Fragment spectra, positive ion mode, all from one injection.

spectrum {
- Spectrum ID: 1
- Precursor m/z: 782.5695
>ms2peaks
86.0947: 0.04, 125.0009: 0.02, 146.9834: 0.14 [C4H4O4P+], 184.0742: 1.00,
185.0770: 0.06, 245.2375: 0.02, 465.2375: 0.03, 525.6664: 0.02,
575.5044: 0.06 [C37H67O4+], 575.5776: 0.02, 597.4877: 0.15, 598.4941: 0.05,
599.4983: 0.04, 721.4786: 0.12, 722.4880: 0.05, 778.5676: 0.02,
779.3497: 0.02, 779.5210: 0.03, 780.3115: 0.02, 780.4289: 0.02,
780.5499: 0.82, 782.5698: 0.93 [C44H81NO8P+ (precursor)]
}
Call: Ion formula probably C44H81NO8P+. Class: Glycerophospholipids. Elutes at 9.3 min.

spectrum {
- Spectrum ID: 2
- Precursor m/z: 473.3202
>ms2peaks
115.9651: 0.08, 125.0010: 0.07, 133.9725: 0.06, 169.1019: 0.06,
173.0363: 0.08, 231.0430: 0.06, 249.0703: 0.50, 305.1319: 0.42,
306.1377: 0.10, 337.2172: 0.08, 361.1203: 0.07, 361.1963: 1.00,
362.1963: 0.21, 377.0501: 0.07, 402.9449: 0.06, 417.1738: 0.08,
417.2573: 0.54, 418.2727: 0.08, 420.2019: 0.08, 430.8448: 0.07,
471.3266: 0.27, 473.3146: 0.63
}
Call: Ion C29H46O3P+, likely [M+H]+ of C29H45O3P; structure open. Elutes at 9.3 min.

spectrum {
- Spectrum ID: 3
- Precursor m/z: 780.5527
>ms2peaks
86.0937: 0.03, 98.9840: 0.02, 124.9963: 0.03, 130.0809: 0.02,
146.9830: 0.27, 153.0693: 0.02, 184.0753: 1.00 [C12H10NO+], 444.2637: 0.02,
575.5123: 0.11, 577.5377: 0.02, 597.4886: 0.14, 598.4936: 0.06,
598.5543: 0.02, 694.0045: 0.02, 694.0449: 0.02, 708.9986: 0.02,
721.0738: 0.02, 721.4825: 0.10 [C39H71NaO8P+ loss of C3H9N], 722.4825: 0.07, 723.4632: 0.03,
777.5923: 0.03, 780.5504: 0.56 [C42H80NNaO8P+ (precursor)]
}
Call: Ion formula probably C42H80NNaO8P+. Elutes at 9.4 min.

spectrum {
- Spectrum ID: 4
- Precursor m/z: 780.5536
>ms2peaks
86.0968: 0.03, 125.0016: 0.07, 146.9816: 0.24 [C2H5NaO4P+], 181.1183: 0.02,
184.0744: 0.83, 502.3365: 0.02, 575.5005: 0.04, 577.5225: 0.02,
597.4873: 0.14, 598.4900: 0.06, 599.4829: 0.03, 693.9899: 0.07,
721.4108: 0.03, 721.4733: 0.11 [C39H71NaO8P+ loss of C3H9N], 722.4793: 0.05, 723.4806: 0.04,
724.4836: 0.02, 736.0641: 0.03, 757.5651: 0.02, 777.5372: 0.04,
778.0305: 0.03, 780.5529: 1.00 [C42H80NNaO8P+ (precursor)]
}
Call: Ion formula probably C42H80NNaO8P+. Elutes at 9.4 min.

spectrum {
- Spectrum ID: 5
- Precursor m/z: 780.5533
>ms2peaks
124.9995: 0.05, 146.9818: 0.20 [C2H5NaO4P+], 184.0739: 1.00, 185.0799: 0.11,
203.1681: 0.02, 245.2307: 0.03, 366.0459: 0.02, 385.2780: 0.02,
465.1612: 0.02, 522.9295: 0.03, 575.5007: 0.05, 597.4851: 0.16,
598.4825: 0.09, 599.5007: 0.02, 721.3727: 0.03, 721.4724: 0.21 [C39H71NaO8P+ loss of C3H9N],
722.4837: 0.07, 723.4862: 0.02, 777.5419: 0.04, 778.0496: 0.03,
779.0040: 0.03, 780.5519: 0.98 [C42H80NNaO8P+ (precursor)]
}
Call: Ion formula probably C42H80NNaO8P+. Class: Glycerophospholipids. Elutes at 9.4 min.

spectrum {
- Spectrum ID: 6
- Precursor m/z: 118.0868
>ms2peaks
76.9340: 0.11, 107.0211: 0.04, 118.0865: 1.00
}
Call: Composition C5H12NO2+; not identified further. Elutes at 9.4 min.

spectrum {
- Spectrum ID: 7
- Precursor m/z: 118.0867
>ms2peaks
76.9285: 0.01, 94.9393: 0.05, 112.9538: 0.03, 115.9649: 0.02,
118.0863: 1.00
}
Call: Composition C5H12NO2+; not identified further. This scan alone may not settle the call. Elutes at 9.4 min.

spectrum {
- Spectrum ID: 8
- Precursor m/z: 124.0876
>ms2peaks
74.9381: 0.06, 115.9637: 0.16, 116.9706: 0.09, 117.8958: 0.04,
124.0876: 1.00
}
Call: Ion formula probably C6H10N3+. This scan alone may not settle the call. Elutes at 9.5 min.

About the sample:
Sample origin: Mus musculus
Instrument: Bruker impact HD (Q-TOF)
Preparation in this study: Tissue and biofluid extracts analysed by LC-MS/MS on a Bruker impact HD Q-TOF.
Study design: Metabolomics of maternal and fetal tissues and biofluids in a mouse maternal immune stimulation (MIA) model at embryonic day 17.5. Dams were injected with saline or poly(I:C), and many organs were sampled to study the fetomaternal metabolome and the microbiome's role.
Time: embryonic day 17.5
Treatment: saline (vehicle control)
Material: serum
Dataset: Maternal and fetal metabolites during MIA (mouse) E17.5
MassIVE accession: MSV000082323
